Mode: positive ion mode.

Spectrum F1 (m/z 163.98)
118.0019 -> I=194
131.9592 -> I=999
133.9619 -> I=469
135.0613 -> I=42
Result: Reads as inorganic or metal-containing ion. A better scan would help confirm this. Eluted at 16.8 min.

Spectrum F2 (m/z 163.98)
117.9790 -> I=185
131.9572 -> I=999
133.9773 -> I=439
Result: Reads as inorganic or metal-containing ion. A better scan would help confirm this. Eluted at 16.9 min.

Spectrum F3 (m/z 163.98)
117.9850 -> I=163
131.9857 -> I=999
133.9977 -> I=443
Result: Reads as inorganic or metal-containing ion. A better scan would help confirm this. Eluted at 16.9 min.

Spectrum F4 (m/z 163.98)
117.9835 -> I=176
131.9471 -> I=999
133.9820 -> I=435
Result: Likely iron adduct ion: FeC6H6NO+. Eluted at 16.9 min.

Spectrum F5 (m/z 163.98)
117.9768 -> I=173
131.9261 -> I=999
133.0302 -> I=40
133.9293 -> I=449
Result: Reads as inorganic or metal-containing ion. Eluted at 16.9 min.

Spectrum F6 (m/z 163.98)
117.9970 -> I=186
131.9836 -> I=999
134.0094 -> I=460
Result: Reads as inorganic or metal-containing ion. A better scan would help confirm this. Eluted at 16.9 min.

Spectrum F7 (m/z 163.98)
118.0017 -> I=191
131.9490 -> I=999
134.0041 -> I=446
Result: Likely iron adduct ion: FeC6H6NO+. A better scan would help confirm this. Eluted at 17.0 min.

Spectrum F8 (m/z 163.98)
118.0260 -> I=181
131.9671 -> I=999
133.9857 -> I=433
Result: Reads as inorganic or metal-containing ion. A better scan would help confirm this. Eluted at 17.0 min.

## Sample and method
Mass spectrometer: LTQ Orbitrap Velos (Thermo Scientific)
This injection: run type: pooled QC
Data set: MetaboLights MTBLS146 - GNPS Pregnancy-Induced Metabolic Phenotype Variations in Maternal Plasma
Keywords: Homo sapiens
